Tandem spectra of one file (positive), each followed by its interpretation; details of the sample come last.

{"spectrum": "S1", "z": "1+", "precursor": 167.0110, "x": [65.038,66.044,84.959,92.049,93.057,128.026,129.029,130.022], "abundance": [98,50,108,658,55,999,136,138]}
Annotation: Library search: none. Formula: undetermined. RT 19.6 min.

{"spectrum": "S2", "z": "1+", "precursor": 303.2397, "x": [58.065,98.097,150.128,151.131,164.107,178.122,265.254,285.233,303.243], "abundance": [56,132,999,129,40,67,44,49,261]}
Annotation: Tentative composition C19H31N2O+. This scan alone may not settle the call. Confidence 0.72. RT 19.6 min.
Structure candidates for C19H30N2O [M+H]+, most likely first: CC12CCC(O)CC1=CCC1C2CCC2(C)C(=NN)CCC12 (9%) | Cc1ccc(C)c(CNCC2(O)CCCN3CCCCC32)c1 (3%) | not listed (88%)

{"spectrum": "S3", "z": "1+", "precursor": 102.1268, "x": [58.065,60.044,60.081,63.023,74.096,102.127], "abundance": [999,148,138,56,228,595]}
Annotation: Fragments: 74.096 C4H12N+, 58.065 C3H8N+. [M+H]+ of C6H15N; best candidate, uncertain: Triethylamine, CCN(CC)CC. Class: Organonitrogen compounds. Confidence 0.61. RT 19.9 min.
Structure candidates for C6H15N [M+H]+, most likely first: Triethylamine, CCN(CC)CC (61%) | not listed (39%)

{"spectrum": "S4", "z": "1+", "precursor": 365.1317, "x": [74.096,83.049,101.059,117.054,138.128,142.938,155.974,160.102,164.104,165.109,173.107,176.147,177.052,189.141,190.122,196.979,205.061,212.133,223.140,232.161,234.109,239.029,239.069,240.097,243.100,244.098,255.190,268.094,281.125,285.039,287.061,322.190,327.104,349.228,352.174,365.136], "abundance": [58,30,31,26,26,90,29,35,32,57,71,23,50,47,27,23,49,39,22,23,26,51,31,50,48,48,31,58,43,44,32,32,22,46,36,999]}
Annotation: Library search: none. Formula: undetermined. Low-mass fragments fit 173.107 C11H13N2+, 138.128 C9H16N+, 74.096 C4H12N+. RT 19.7 min.

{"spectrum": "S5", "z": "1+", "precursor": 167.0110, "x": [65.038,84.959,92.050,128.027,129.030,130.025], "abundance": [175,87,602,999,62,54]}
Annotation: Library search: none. Formula: undetermined. RT 19.7 min.

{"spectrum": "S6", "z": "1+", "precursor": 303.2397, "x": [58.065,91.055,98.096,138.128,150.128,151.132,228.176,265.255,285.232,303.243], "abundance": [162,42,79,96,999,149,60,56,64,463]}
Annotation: Tentative composition C19H31N2O+. This scan alone may not settle the call. Confidence 0.71. RT 19.7 min.
Structure candidates for C19H30N2O [M+H]+, most likely first: CC12CCC(O)CC1=CCC1C2CCC2(C)C(=NN)CCC12 (9%) | Cc1ccc(C)c(CNCC2(O)CCCN3CCCCC32)c1 (3%) | not listed (88%)

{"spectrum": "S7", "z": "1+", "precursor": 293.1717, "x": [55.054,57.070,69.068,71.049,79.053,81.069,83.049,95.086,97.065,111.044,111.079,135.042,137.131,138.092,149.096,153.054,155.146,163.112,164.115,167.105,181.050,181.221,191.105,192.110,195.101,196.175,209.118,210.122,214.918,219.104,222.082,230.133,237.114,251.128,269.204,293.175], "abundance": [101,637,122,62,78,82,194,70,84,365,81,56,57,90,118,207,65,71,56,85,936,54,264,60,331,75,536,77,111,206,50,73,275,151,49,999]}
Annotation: Ion C17H25O4+, likely [M+H]+ of C17H24O4; structure open. This scan alone may not settle the call. Confidence 0.75. RT 19.8 min.

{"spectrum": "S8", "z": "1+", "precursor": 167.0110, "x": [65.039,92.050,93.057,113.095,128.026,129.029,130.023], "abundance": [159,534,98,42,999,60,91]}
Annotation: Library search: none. Formula: undetermined. RT 19.8 min.

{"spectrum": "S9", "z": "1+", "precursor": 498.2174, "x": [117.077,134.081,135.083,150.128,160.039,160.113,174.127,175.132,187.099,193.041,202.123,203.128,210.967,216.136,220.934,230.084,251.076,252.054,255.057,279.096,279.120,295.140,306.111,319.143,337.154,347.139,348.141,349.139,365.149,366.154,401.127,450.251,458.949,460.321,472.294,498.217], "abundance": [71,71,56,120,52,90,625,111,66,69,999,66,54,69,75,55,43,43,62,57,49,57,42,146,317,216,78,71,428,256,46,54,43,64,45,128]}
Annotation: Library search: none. Formula: undetermined. Low-mass fragments fit 150.128 C10H16N+, 134.081 C5H12NO3+. RT 19.7 min.

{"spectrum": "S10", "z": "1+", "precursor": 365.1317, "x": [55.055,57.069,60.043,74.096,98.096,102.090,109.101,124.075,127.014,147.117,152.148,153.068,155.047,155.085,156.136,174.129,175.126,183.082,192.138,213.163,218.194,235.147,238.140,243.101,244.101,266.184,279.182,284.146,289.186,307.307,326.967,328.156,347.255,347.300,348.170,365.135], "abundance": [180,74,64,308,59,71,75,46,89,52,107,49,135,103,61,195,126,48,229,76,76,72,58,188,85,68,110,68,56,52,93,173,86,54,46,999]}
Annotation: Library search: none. Formula: undetermined. Low-mass fragments fit 174.129 C12H16N+, 74.096 C4H12N+, 55.055 C4H7+. RT 19.6 min.

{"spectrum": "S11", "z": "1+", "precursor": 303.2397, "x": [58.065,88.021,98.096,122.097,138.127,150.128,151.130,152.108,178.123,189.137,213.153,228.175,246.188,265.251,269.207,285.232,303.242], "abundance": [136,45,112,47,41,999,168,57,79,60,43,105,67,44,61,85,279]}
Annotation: Ion C19H31N2O+, likely [M+H]+ of C19H30N2O; structure open. This scan alone may not settle the call. Confidence 0.70. RT 19.6 min.
Structure candidates for C19H30N2O [M+H]+, most likely first: CC12CCC(O)CC1=CCC1C2CCC2(C)C(=NN)CCC12 (9%) | Cc1ccc(C)c(CNCC2(O)CCCN3CCCCC32)c1 (3%) | not listed (88%)

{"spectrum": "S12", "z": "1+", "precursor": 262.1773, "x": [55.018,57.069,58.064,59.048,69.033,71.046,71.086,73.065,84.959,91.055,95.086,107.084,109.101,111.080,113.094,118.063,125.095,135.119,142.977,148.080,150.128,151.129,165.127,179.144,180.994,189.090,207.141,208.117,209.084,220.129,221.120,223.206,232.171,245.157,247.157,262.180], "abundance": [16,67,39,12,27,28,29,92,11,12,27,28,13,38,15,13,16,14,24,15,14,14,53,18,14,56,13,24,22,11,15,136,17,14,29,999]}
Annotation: Main product ions: 189.090 C12H13O2+, 73.065 C4H9O+, 57.069 C4H9+. Tentative composition C16H24NO2+. Confidence 0.87. RT 19.8 min.

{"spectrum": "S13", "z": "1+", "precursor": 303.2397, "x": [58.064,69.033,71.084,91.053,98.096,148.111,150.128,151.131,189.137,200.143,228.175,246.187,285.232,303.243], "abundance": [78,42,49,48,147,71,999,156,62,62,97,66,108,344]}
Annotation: Ion C19H31N2O+, likely [M+H]+ of C19H30N2O; structure open. This scan alone may not settle the call. Confidence 0.71. RT 19.6 min.
Structure candidates for C19H30N2O [M+H]+, most likely first: CC12CCC(O)CC1=CCC1C2CCC2(C)C(=NN)CCC12 (9%) | Cc1ccc(C)c(CNCC2(O)CCCN3CCCCC32)c1 (3%) | not listed (88%)

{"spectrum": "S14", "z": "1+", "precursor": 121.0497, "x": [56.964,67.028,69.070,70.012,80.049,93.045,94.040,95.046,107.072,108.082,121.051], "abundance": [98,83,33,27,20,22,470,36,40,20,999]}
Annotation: Ion C5H5N4+, likely [M+H]+ of C5H4N4; structure open. This spectrum alone may not be enough to confirm it. Confidence 0.70. RT 19.8 min.
Structure candidates for C5H4N4 [M+H]+, most likely first: Purine, c1ncc2nc[nH]c2n1 (51%) | not listed (49%)

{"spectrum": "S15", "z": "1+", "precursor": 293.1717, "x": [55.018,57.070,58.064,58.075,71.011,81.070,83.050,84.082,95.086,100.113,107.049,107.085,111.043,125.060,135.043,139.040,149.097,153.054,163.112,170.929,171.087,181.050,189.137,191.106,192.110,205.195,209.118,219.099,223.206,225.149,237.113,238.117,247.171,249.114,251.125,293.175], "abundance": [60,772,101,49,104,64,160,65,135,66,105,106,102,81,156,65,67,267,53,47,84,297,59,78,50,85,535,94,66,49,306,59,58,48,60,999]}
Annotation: Tentative composition C17H25O4+. This scan alone may not settle the call. Confidence 0.90. RT 19.7 min.

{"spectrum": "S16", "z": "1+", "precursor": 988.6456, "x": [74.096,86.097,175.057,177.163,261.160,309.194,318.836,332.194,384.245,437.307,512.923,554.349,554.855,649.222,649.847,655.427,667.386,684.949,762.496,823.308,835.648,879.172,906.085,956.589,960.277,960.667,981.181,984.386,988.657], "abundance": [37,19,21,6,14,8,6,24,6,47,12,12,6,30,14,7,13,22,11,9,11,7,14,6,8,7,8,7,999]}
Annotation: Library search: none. Formula: undetermined. Low-mass fragments fit 86.097 C5H12N+, 74.096 C4H12N+. RT 19.6 min.

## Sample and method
Species: Streptomyces sp.
Material: mycelium
Strain: CBMAI 2043
Study: Endophytic Streptomyces sp. CBMAI 2043
Accession: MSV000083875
